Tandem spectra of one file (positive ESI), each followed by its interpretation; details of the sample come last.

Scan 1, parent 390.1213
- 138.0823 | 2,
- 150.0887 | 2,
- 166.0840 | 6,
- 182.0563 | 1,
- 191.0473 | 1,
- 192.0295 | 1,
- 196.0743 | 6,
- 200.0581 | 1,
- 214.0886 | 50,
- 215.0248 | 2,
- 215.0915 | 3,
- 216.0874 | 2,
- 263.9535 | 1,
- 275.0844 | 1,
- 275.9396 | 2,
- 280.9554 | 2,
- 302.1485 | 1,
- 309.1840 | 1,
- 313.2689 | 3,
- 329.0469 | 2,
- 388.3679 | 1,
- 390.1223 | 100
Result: Likely formula C16H24NO8S ([M]+, ion C16H24NO8S+). Likely class: Cinnamic acids and derivatives. This scan alone may not settle the call. RT = 122 s.
Chance of each structure for C16H24NO8S [M]+: COc1cc(C=CC(=O)OCC[N+](C)(C)C)cc(OC)c1OS(=O)(=O)O (in silico), p=0.13; not listed, p=0.87
Annotated peaks: m/z 166.0840 C9H12NO2+; m/z 196.0743 C13H10NO+; m/z 214.0886 C10H16NO2S+; m/z 216.0874 C9H14NO5+; m/z 390.1223 C16H24NO8S+ (precursor)

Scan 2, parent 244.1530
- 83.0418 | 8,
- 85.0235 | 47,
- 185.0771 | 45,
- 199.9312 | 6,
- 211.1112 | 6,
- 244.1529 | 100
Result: Ion formula probably C12H22NO4+. RT = 119 s

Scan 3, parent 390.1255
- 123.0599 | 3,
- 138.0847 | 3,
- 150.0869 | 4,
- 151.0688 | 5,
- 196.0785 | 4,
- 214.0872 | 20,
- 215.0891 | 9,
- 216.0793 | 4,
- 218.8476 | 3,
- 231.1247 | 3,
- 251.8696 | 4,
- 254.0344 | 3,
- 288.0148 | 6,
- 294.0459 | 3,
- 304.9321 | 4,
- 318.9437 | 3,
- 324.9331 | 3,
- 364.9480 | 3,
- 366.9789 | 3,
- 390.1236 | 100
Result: Ion formula probably C16H24NO8S+. This scan alone may not settle the call. RT = 123 s.
Annotated peaks: m/z 196.0785 C10H14NOS+; m/z 214.0872 C10H16NO2S+; m/z 254.0344 C7H12NO7S+; m/z 288.0148 C10H10NO7S+; m/z 390.1236 C16H24NO8S+ (precursor)

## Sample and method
Organism: Homo sapiens
Mass spectrometer: maXis
Study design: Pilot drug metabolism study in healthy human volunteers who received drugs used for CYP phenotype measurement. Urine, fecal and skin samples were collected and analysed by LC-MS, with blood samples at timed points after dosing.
Sample metadata: clinical group: healthy; material: urine
Dataset: DrugMetabolism
MassIVE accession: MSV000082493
